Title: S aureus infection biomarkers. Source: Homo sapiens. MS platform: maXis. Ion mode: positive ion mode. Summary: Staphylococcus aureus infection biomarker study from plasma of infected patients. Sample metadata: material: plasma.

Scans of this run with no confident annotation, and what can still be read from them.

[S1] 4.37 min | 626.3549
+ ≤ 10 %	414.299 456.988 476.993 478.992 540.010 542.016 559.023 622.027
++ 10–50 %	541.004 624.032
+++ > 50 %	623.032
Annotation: The ion is C32H52NO11+. A better scan would help confirm this. Some main peaks are unassigned, so the spectrum may be mixed.

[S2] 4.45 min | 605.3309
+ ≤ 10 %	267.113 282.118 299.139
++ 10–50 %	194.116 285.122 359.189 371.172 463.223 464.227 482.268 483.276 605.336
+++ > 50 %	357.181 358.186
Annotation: C34H45N4O6+; most likely C34H44N4O6 as [M+H]+. No structure assigned. A better scan would help confirm this. Confidence 0.73.

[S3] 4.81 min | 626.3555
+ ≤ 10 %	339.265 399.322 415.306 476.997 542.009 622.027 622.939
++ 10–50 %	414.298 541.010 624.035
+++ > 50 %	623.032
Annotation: C32H52NO11+; most likely C32H51NO11 as [M+H]+. No structure assigned. Some main peaks are unassigned, so the spectrum may be mixed.

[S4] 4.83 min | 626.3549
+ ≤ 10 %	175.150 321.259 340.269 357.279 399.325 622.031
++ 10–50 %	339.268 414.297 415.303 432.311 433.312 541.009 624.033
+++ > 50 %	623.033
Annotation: C32H52NO11+; most likely C32H51NO11 as [M+H]+. No structure assigned. Some main peaks are unassigned, so the spectrum may be mixed.

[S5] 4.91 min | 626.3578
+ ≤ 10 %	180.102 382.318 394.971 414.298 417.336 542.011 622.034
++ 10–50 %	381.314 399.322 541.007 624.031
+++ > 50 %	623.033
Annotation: Fragment formulas: 417.336 C27H45O3+, 399.322 C27H43O2+, 381.314 C27H41O+. Best ion formula, uncertain: C32H52NO11+. Some main peaks are unassigned, so the spectrum may be mixed.

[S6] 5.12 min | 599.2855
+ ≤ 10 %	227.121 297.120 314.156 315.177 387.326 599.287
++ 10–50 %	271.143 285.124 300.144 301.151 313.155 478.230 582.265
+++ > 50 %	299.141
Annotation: Fragment formulas: 478.230 C27H32N3O5+, 313.155 C18H21N2O3+, 299.141 C22H19O+, 271.143 C16H19N2O2+. [M+H]+ of C34H38N4O6; a weak lead is C=CC1=C(C)C(=Cc2[nH]c(Cc3[nH]c(C=C4NC(=O)C(C)=C4C=C)c(C)c3CCC(=O)O)c(CCC(=O)OC)c2C)NC1=O or something close to it. Likely class: Tetrapyrroles and derivatives. Confidence 0.50.
Chance of each structure for C34H38N4O6 [M+H]+: C=CC1=C(C)C(=Cc2[nH]c(Cc3[nH]c(C=C4NC(=O)C(C)=C4C=C)c(C)c3CCC(=O)O)c(CCC(=O)OC)c2C)NC1=O 0.10; C=CC1=C(C)C(=O)NC1=Cc1[nH]c(Cc2[nH]c(C=C3NC(=O)C(C)=C3C=C)c(C)c2CCC(=O)OC)c(CCC(=O)O)c1C 0.04; not listed 0.86

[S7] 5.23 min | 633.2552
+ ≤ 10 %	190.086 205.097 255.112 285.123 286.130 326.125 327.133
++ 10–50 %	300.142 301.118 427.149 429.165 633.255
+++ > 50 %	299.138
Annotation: Best ion formula, uncertain: C33H37N4O9+. Confidence 0.66.

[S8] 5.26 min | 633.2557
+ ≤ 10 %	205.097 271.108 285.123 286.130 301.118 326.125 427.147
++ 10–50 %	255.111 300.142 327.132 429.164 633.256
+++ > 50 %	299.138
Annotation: Fragments: 327.132 C18H19N2O4+, 301.118 C16H17N2O4+, 299.138 C17H19N2O3+, 255.111 C15H15N2O2+. Best ion formula, uncertain: C33H37N4O9+. Confidence 0.66.

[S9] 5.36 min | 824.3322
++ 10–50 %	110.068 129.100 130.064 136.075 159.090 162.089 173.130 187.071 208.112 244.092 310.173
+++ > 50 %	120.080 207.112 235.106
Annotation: Not annotated.

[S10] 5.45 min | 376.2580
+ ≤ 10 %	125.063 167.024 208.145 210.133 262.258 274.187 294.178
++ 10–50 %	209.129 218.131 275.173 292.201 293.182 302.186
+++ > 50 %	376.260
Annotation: Tentatively CC(C)(C)C(=O)Nc1cc(NC(=O)C(C)(C)C)cc(NC(=O)C(C)(C)C)c1 (C21H33N3O3, [M+H]+). Likely class: Benzene and substituted derivatives. Confidence 0.67.
Chance of each structure for C21H33N3O3 [M+H]+: CC(C)(C)C(=O)Nc1cc(NC(=O)C(C)(C)C)cc(NC(=O)C(C)(C)C)c1 0.67; not listed 0.33

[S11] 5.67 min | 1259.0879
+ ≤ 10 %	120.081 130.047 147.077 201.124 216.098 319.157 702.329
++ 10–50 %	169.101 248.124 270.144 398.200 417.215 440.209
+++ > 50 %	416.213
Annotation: Low-mass fragments fit 169.101 C13H13+, 120.081 C8H10N+.

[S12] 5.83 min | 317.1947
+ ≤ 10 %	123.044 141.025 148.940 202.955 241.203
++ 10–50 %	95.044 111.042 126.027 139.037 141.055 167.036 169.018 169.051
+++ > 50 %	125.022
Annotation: C16H29O6+; most likely C16H28O6 as [M+H]+. No structure assigned. A better scan would help confirm this. Confidence 0.91.

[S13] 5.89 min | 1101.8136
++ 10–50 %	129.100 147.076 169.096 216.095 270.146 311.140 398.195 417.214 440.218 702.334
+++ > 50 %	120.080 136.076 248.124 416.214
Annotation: Low-mass fragments fit 136.076 C8H10NO+, 120.080 C8H10N+.

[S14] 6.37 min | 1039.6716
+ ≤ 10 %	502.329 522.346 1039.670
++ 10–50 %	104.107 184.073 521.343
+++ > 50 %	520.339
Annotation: Best ion formula, uncertain: C52H101N2O14P2+. Some main peaks are unassigned, so the spectrum may be mixed.

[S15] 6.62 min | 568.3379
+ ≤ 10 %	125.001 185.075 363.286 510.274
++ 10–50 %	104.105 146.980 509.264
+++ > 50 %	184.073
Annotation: Losses from the precursor: C3H9N to 509.264. Likely the lipid LPC 22:6 (C30H50NO7P, [M+H]+). Confidence 0.80.

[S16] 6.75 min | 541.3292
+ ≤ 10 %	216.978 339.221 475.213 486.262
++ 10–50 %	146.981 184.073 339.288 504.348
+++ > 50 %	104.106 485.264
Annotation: Losses from the precursor: C4H8 to 485.264. Low-mass fragments fit 104.106 C5H14NO+.

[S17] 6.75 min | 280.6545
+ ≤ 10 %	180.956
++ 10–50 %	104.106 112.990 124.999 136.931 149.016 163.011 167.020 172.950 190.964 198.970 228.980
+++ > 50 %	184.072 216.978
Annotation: Unassigned.

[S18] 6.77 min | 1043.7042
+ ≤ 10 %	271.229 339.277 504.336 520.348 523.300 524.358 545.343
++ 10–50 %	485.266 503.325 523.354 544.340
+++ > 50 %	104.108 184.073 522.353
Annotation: The ion is C52H105N2O14P2+. Some main peaks are unassigned, so the spectrum may be mixed.

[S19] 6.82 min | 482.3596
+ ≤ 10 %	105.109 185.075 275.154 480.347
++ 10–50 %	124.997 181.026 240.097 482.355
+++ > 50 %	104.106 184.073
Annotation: Likely the lipid LPC O-16:0 (C24H52NO6P, [M+H]+). Confidence 0.74.

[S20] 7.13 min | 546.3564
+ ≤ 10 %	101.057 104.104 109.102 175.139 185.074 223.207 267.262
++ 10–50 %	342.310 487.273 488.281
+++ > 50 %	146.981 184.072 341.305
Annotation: Likely the lipid LPC 18:0 (C26H54NO7P, [M+Na]+). Confidence 0.78.

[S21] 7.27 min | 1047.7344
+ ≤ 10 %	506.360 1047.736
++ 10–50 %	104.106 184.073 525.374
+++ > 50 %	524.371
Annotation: Main product ions: 184.073 C5H15NO4P+, 104.106 C5H14NO+. The ion is C52H109N2O14P2+. Some main peaks are unassigned, so the spectrum may be mixed.

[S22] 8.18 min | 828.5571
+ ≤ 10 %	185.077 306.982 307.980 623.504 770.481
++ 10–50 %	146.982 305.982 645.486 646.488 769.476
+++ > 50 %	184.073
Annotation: Best ion formula, uncertain: C46H80NNaO8P+. Confidence 0.89.

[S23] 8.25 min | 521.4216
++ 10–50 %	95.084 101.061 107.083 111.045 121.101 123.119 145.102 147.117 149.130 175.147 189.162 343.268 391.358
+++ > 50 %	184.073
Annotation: Low-mass fragments fit 147.117 C11H15+, 121.101 C9H13+.

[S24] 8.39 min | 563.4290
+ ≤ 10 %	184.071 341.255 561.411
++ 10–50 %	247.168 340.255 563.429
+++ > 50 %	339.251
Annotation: Best ion formula, uncertain: C32H60NaO6+. Confidence 0.59.

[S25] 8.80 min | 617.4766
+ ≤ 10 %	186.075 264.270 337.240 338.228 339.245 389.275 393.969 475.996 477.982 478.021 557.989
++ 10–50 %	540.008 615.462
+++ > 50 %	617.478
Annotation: Best ion formula, uncertain: C36H66NaO6+. A better scan would help confirm this.

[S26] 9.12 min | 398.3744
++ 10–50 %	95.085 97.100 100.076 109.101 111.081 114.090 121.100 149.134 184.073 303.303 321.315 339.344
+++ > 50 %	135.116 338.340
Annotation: Low-mass fragments fit 111.081 C7H11O+, 109.101 C8H13+, 100.076 C5H10NO+. Tentative formulas, best first: C23H48N3O2+, score 0.23.

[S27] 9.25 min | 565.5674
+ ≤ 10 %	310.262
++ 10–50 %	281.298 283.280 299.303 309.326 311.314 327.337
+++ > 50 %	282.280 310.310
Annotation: The ion is C36H73N2O2+. A better scan would help confirm this.

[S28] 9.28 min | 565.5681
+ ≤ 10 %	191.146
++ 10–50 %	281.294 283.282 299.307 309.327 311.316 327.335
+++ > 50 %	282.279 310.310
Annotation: [M+H]+ of C36H72N2O2; probably N-[2-(hexadecanoylamino)ethyl]octadecanamide, CCCCCCCCCCCCCCCCCC(=O)NCCNC(=O)CCCCCCCCCCCCCCC or a near isomer. Likely class: Fatty Acyls. Confidence 0.73.
Chance of each structure for C36H72N2O2 [M+H]+: N-[2-(hexadecanoylamino)ethyl]octadecanamide, CCCCCCCCCCCCCCCCCC(=O)NCCNC(=O)CCCCCCCCCCCCCCC 0.73; not listed 0.27

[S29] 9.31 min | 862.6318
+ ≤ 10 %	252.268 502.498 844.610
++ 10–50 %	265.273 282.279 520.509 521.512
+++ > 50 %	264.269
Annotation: A weak lead: Hex2Cer 34:1;O2, C46H87NO13, [M+H]+. Confidence 0.62.
